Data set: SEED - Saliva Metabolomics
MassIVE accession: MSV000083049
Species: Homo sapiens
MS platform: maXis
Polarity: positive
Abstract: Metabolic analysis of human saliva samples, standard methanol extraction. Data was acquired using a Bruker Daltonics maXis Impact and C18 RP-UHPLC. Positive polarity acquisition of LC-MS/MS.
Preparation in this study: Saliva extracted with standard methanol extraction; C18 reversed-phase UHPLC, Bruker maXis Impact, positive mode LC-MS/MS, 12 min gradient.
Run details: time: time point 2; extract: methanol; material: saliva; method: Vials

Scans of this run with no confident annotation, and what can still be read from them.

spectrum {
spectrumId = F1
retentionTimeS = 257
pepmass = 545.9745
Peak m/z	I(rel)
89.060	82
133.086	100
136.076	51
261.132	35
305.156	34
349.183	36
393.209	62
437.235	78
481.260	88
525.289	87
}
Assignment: Low-mass fragments fit 89.060 C4H9O2+. Possible markers: 89.060 (polyethylene glycol unit).

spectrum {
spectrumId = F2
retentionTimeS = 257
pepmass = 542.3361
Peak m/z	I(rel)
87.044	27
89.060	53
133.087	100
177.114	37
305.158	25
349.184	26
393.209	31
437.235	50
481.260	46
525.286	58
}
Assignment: Low-mass fragments fit 89.060 C4H9O2+, 87.044 C4H7O2+. Possible markers: 89.060 (polyethylene glycol unit).

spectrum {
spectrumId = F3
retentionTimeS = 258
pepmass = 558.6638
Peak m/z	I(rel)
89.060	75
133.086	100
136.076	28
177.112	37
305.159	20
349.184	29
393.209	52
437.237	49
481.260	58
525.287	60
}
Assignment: Low-mass fragments fit 89.060 C4H9O2+. Possible markers: 89.060 (polyethylene glycol unit).

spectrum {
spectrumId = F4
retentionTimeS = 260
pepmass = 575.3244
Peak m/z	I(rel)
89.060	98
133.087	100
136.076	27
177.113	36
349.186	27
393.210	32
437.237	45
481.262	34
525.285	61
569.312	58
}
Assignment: Low-mass fragments fit 89.060 C4H9O2+. Possible markers: 89.060 (polyethylene glycol unit).

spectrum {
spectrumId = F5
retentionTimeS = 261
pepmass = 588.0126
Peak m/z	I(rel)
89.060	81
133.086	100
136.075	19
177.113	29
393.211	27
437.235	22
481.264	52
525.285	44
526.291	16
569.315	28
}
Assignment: Low-mass fragments fit 89.060 C4H9O2+. Possible markers: 89.060 (polyethylene glycol unit).

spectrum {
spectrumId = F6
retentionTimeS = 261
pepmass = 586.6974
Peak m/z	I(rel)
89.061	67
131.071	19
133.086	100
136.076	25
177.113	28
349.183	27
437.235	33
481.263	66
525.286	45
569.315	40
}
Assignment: Low-mass fragments fit 131.071 C6H11O3+, 89.061 C4H9O2+. Possible markers: 89.061 (polyethylene glycol unit).

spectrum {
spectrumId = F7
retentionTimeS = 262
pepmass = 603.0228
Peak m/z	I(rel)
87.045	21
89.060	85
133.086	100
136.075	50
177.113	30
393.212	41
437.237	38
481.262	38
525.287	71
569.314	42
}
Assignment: Low-mass fragments fit 89.060 C4H9O2+, 87.045 C4H7O2+. Possible markers: 89.060 (polyethylene glycol unit).

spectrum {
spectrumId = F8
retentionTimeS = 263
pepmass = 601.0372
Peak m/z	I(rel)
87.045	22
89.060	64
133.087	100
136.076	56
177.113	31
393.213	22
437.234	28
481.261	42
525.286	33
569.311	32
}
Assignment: Low-mass fragments fit 133.087 C6H13O3+, 89.060 C4H9O2+. Possible markers: 133.087 (polyethylene glycol unit), 89.060 (polyethylene glycol unit).

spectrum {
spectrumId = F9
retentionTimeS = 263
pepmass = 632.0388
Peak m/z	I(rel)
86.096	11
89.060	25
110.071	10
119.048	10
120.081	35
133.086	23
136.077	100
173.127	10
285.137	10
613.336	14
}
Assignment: Low-mass fragments fit 136.077 C8H10NO+, 120.081 C8H10N+, 110.071 C5H8N3+, 89.060 C4H9O2+, 86.096 C5H12N+. Possible markers: 136.077 (tyrosine immonium), 120.081 (phenylalanine immonium), 89.060 (polyethylene glycol unit).

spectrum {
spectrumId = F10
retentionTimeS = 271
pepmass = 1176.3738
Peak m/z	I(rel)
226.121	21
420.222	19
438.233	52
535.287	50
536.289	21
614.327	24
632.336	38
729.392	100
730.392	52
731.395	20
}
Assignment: Unknown.

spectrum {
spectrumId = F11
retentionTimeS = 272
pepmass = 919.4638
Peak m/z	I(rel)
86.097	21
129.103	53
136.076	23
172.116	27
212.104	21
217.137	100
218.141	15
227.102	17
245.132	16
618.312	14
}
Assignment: Low-mass fragments fit 86.097 C5H12N+. Possible markers: 86.097 (leucine or isoleucine immonium).

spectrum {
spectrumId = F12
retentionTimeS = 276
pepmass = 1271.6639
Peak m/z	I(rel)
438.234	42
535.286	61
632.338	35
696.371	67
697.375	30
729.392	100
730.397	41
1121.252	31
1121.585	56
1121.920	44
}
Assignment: No annotation.

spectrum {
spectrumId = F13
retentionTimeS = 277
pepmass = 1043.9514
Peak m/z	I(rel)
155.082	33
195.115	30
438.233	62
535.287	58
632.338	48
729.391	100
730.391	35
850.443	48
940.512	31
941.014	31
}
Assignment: Unknown.

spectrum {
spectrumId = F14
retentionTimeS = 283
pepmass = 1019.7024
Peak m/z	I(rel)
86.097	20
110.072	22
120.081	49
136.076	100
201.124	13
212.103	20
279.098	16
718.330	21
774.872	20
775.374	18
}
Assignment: Low-mass fragments fit 120.081 C8H10N+, 86.097 C5H12N+. Possible markers: 120.081 (phenylalanine immonium), 86.097 (leucine or isoleucine immonium).

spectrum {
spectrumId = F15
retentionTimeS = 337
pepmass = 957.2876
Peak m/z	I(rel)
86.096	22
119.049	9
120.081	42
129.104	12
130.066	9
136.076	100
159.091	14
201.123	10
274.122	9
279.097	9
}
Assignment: Low-mass fragments fit 130.066 C9H8N+, 120.081 C8H10N+, 86.096 C5H12N+. Possible markers: 120.081 (phenylalanine immonium), 86.096 (leucine or isoleucine immonium).

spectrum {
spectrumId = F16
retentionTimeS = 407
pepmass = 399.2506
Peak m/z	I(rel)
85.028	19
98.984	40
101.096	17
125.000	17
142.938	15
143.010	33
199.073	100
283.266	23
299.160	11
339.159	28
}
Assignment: [M+H]+ of C18H39O7P, probably Tri(butoxyethyl)phosphate, CCCCOCCOP(=O)(OCCOCCCC)OCCOCCCC. Likely class: Organic phosphoric acids and derivatives. Estimated probability 0.89.
Possible structures for C18H39O7P [M+H]+ (probability): 89% Tri(butoxyethyl)phosphate, CCCCOCCOP(=O)(OCCOCCCC)OCCOCCCC | 11% none of these
Peak formulas, by exact mass: 85.028 C4H5O2+ | 98.984 H4O4P+ | 101.096 C6H13O+ from *CCOCCCC | 125.000 C2H6O4P+ | 143.010 C2H8O5P+ | 199.073 C6H16O5P+

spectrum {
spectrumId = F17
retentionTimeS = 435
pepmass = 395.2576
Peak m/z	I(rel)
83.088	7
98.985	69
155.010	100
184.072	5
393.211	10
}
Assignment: Formula candidates: C19H40O6P+ (score 0.08, explains 78%).

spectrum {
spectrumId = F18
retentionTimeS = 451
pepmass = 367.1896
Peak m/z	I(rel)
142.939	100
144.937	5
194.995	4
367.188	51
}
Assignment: Best ion formula, uncertain: C17H36O2PS2+. Estimated probability 0.54.
Peak formulas, by exact mass: 142.939 CH4O2PS2+ | 367.188 C17H36O2PS2+ precursor

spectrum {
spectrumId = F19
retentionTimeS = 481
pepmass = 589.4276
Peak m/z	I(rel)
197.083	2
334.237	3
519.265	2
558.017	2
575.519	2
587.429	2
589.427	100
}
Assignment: The ion is C30H62NaO9+. Another ion of the same compound would help confirm this.

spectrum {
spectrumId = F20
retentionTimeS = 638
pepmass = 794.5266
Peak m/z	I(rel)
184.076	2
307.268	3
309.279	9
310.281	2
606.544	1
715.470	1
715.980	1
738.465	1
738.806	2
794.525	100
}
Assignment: Mass differences fit C4H8 to 738.465.

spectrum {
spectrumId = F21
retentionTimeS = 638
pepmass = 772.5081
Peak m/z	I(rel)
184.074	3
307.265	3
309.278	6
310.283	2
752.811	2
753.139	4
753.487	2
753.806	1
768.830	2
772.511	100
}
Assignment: Best ion formula, uncertain: C41H75NO10P+. This scan alone may not settle the call.

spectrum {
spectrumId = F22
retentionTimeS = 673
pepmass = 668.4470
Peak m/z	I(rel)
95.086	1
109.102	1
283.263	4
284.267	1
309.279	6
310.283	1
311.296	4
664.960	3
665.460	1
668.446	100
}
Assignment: Low-mass fragments fit 109.102 C8H13+, 95.086 C7H11+.
